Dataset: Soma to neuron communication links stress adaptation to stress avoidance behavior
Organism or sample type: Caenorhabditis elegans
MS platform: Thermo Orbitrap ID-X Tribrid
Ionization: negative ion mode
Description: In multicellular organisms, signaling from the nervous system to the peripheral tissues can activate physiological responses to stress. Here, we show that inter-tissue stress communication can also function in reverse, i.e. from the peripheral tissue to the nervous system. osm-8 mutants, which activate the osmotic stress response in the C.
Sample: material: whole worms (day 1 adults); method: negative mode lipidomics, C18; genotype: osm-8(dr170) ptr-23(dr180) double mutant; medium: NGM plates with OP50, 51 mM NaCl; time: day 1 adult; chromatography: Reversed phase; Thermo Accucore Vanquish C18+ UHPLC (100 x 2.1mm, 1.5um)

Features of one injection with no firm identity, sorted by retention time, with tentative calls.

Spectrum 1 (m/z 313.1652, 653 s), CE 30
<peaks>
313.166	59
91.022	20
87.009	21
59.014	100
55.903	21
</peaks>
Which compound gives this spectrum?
Best ion formula, uncertain: C16H25O6-. The spectrum may be mixed.
Peaks:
  m/z 313.166 C16H25O6- (precursor)
  m/z 87.009 C3H3O3-
  m/z 59.014 C2H3O2-

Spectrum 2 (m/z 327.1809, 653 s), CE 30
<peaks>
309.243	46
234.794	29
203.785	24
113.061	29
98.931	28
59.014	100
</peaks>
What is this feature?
Composition C17H27O6-; not identified further. This scan alone may not settle the call. The spectrum may be mixed.
Peaks:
  m/z 113.061 C6H9O2-
  m/z 59.014 C2H3O2-

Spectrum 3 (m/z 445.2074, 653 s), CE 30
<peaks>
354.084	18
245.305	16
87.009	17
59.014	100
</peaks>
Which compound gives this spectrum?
Best ion formula, uncertain: C21H33O10-. This scan alone may not settle the call. The spectrum may be mixed.
Peaks:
  m/z 87.009 C3H3O3-
  m/z 59.014 C2H3O2-

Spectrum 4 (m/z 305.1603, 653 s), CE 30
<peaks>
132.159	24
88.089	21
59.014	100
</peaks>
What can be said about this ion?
Best ion formula, uncertain: C14H25O7-.
Peaks:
  m/z 59.014 C2H3O2-

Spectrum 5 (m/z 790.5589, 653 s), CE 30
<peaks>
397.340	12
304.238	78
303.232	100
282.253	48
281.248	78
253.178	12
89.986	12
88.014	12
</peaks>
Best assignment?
Likely formula C41H80NO8P ([M+HCOO]-, ion C42H81NO10P-). Likely class: Glycerophospholipids.
Peaks:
  m/z 303.232 C20H31O2-
  m/z 281.248 C18H33O2-

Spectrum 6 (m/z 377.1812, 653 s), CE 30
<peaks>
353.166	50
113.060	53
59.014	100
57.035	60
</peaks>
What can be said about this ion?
Best ion formula, uncertain: C17H29O9-.
Peaks:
  m/z 113.060 C6H9O2-
  m/z 59.014 C2H3O2-
  m/z 57.035 C3H5O-

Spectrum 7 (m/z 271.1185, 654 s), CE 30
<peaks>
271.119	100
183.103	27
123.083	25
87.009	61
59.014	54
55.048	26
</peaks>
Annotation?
Best ion formula, uncertain: C13H19O6-.
Peaks:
  m/z 271.119 C13H19O6- (precursor)
  m/z 183.103 C10H15O3- loss of C3H4O3
  m/z 87.009 C3H3O3-
  m/z 59.014 C2H3O2-

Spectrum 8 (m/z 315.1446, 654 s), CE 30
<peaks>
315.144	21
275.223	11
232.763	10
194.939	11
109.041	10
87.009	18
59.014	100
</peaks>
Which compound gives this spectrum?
Composition C15H23O7-; not identified further. This scan alone may not settle the call.
Peaks:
  m/z 315.144 C15H23O7- (precursor)
  m/z 87.009 C3H3O3-
  m/z 59.014 C2H3O2-
